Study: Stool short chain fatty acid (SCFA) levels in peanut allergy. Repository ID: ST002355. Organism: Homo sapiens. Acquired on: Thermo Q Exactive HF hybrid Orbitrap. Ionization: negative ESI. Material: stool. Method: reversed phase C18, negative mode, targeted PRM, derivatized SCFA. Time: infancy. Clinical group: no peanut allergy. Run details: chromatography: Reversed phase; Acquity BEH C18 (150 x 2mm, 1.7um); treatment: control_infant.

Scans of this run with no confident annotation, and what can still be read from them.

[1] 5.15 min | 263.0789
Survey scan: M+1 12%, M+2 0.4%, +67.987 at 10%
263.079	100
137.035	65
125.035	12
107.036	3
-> Likely formula C11H12N4O4 ([M-H]-, ion C11H11N4O4-). Estimated probability 0.85.
Peak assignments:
- 107.036 C4H3N4-
- 125.035 C5H5N2O2-
- 137.035 C6H5N2O2-
- 263.079 precursor
Possible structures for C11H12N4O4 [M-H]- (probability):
- N'-(4-nitrophenyl)-5-oxopyrrolidine-2-carbohydrazide, O=C1CCC(C(=O)NNc2ccc([N+](=O)[O-])cc2)N1 38%
- other 62%

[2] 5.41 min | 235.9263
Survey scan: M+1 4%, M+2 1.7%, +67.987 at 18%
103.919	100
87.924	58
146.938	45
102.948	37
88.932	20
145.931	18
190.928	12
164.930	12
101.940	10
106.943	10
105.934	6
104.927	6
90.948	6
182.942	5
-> Likely inorganic or metal-containing ion. Estimated probability 0.80.

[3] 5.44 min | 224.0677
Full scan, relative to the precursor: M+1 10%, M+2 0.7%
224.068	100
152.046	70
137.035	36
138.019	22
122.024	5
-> [M-H]- of C9H11N3O4, probably 2-hydroxy-N'-(4-nitrophenyl)propanehydrazide, CC(O)C(=O)NNc1ccc([N+](=O)[O-])cc1. Likely class: Benzene and substituted derivatives. Estimated probability 0.72.
Peak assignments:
- 122.024 C6H4NO2- (*c1ccc([N+](=O)[O-])cc1)
- 137.035 C6H5N2O2- (*Nc1ccc([N+](=O)[O-])cc1)
- 138.019 C6H4NO3-
- 152.046 C6H6N3O2- (*NNc1ccc([N+](=O)[O-])cc1)
- 224.068 precursor
Possible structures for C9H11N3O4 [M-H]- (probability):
- 2-hydroxy-N'-(4-nitrophenyl)propanehydrazide, CC(O)C(=O)NNc1ccc([N+](=O)[O-])cc1 72%
- other 28%

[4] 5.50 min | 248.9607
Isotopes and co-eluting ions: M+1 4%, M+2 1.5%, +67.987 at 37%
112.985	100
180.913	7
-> Likely salt cluster ion: C4H4O8Na3-. A better scan would help confirm this. Estimated probability 0.95.

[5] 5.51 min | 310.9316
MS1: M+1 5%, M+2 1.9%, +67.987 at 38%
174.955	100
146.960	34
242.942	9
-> Likely inorganic or metal-containing ion. Estimated probability 0.80.

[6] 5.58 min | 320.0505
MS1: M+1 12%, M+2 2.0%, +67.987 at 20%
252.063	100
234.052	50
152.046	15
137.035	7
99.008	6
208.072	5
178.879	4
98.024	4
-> Tentative composition C11H11N3NaO7-. Another ion of the same compound would help confirm this.

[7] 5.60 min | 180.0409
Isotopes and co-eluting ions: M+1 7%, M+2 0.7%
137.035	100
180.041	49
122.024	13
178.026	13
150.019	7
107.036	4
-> Likely formula C7H7N3O3 ([M-H]-, ion C7H6N3O3-). Likely class: Benzene and substituted derivatives. Estimated probability 0.77.
Peak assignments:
- 122.024 C6H4NO2-
- 137.035 C6H5N2O2-
- 180.041 precursor
Possible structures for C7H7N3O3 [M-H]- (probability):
- N-(4-nitroanilino)formamide, O=CNNc1ccc([N+](=O)[O-])cc1 23%
- 2-hydrazinyl-5-nitrobenzaldehyde, NNc1ccc([N+](=O)[O-])cc1C=O 5%
- other 72%

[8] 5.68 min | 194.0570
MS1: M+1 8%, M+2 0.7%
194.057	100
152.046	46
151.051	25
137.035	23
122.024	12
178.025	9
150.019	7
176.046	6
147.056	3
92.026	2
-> Tentatively N'-(4-nitrophenyl)acetohydrazide, CC(=O)NNc1ccc([N+](=O)[O-])cc1 or a related isomer (C8H9N3O3, [M-H]-). Estimated probability 0.51.
Peak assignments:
- 92.026 C4H2N3-
- 122.024 C6H4NO2-
- 137.035 C6H5N2O2-
- 150.019 C7H4NO3-
- 151.051 C7H7N2O2-
- 152.046 C6H6N3O2-
- 176.046 C8H6N3O2-
- 178.025 C7H4N3O3-
- 194.057 precursor
Possible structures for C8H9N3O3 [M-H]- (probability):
- N'-(4-nitrophenyl)acetohydrazide, CC(=O)NNc1ccc([N+](=O)[O-])cc1 33%
- other 67%

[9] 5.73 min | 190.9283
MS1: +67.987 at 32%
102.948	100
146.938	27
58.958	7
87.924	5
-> Likely inorganic or metal-containing ion. Estimated probability 0.80.

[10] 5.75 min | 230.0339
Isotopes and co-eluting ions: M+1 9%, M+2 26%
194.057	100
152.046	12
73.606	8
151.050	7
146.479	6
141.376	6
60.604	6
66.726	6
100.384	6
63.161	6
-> Tentatively N'-(4-nitrophenyl)acetohydrazide, CC(=O)NNc1ccc([N+](=O)[O-])cc1 (C8H9N3O3, [M+Cl]-). Likely class: Benzene and substituted derivatives. Estimated probability 0.54.
Peak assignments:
- 151.050 C7H7N2O2-
- 152.046 C6H6N3O2-
- 194.057 C8H8N3O3-
Possible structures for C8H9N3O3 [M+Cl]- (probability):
- N'-(4-nitrophenyl)acetohydrazide, CC(=O)NNc1ccc([N+](=O)[O-])cc1 54%
- other 46%

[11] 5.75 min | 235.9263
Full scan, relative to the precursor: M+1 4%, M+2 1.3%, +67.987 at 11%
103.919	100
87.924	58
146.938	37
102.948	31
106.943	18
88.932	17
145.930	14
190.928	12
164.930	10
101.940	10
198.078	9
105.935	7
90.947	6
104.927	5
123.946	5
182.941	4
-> Likely inorganic or metal-containing ion. Estimated probability 0.80.

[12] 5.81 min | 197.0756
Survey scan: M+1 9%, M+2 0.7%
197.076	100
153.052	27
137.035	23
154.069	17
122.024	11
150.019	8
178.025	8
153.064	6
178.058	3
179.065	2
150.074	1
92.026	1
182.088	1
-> Losses from the precursor: HNCO to 154.069.

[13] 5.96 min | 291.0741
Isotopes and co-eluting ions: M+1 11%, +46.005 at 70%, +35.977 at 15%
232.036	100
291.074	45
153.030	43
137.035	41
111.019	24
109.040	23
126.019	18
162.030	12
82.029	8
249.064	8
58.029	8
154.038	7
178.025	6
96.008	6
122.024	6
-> Losses from the precursor: C5H7NO3 to 162.030.

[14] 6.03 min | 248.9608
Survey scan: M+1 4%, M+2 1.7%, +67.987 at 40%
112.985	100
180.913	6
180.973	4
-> Likely inorganic or metal-containing ion. A better scan would help confirm this. Estimated probability 0.78.

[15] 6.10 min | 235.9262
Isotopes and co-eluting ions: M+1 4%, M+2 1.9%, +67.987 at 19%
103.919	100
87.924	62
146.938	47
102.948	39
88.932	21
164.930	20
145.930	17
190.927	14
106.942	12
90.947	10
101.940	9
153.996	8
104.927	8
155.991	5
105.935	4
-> Likely inorganic or metal-containing ion. Estimated probability 0.80.

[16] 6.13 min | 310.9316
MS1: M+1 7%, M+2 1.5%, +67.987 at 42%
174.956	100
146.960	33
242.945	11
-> Likely inorganic or metal-containing ion. Estimated probability 0.80.

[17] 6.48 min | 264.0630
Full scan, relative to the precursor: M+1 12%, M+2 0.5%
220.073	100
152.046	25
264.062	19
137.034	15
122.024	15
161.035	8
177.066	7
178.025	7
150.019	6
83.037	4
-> Likely formula C11H11N3O5 ([M-H]-, ion C11H10N3O5-). Estimated probability 0.89.
Peak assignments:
- 122.024 C6H4NO2-
- 137.034 C6H5N2O2-
- 150.019 C7H4NO3-
- 152.046 C6H6N3O2-
- 161.035 C8H5N2O2-
- 177.066 C9H9N2O2-
- 178.025 C7H4N3O3-
- 220.073 C10H10N3O3-
- 264.062 precursor

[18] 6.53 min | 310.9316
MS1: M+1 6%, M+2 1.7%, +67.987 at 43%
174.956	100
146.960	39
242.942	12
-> Likely inorganic or metal-containing ion. Estimated probability 0.80.

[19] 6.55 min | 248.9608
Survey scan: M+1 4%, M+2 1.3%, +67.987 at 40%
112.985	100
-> Likely salt cluster ion: C4H4O8Na3-. A better scan would help confirm this. Estimated probability 0.95.

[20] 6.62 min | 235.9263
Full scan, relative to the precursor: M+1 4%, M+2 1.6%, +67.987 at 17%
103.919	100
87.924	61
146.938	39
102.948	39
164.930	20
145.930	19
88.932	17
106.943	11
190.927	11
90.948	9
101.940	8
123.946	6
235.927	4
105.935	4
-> Likely inorganic or metal-containing ion. Estimated probability 0.80.

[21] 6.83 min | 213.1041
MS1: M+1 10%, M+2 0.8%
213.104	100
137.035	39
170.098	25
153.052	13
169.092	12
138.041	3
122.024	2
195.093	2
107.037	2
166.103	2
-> Losses from the precursor: HNCO to 170.098.

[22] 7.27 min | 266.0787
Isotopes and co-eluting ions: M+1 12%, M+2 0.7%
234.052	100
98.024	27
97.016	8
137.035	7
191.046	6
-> Losses from the precursor: CH4O to 234.052.
